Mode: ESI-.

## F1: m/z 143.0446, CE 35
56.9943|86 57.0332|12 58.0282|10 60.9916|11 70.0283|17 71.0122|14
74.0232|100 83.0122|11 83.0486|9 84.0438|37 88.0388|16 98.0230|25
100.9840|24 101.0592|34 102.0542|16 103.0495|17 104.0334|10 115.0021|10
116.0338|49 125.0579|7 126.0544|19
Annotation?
Precursor loses HCN to 116.0338. No formula scored well. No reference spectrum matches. The spectrum may be mixed. tR 342 s.

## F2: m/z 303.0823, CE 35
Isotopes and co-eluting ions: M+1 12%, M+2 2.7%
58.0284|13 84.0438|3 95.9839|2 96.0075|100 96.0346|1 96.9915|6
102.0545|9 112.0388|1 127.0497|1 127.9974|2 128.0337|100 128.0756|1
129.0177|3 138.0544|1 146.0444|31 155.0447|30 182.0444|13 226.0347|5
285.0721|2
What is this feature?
Likely spaglumic acid, CC(=O)NC(CC(=O)O)C(=O)NC(CCC(=O)O)C(=O)O or a close isomer (C11H16N2O8, [M-H]-). tR 585 s.

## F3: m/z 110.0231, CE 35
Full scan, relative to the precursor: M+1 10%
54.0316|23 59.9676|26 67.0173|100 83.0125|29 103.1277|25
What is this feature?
Precursor loses HCN to 83.0125, HNCO to 67.0173. No formula scored well. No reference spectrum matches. tR 760 s.

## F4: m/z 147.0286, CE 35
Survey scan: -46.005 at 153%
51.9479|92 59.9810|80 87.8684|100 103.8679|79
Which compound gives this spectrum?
Reads as inorganic or metal-containing ion. Confidence 0.65. tR 1441 s.

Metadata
Species: Mus musculus
Instrument: Thermo Q Exactive Orbitrap
Preparation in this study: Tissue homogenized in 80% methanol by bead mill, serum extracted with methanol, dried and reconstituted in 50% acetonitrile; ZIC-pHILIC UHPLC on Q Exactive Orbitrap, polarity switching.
Health: diabetic pregnancy (hyperglycemic)
Material: fetal brain
Genotype: Akita diabetic dam
Time: embryonic day 18
Treatment: 13C-glucose infusion of dam for 3 hours
Project: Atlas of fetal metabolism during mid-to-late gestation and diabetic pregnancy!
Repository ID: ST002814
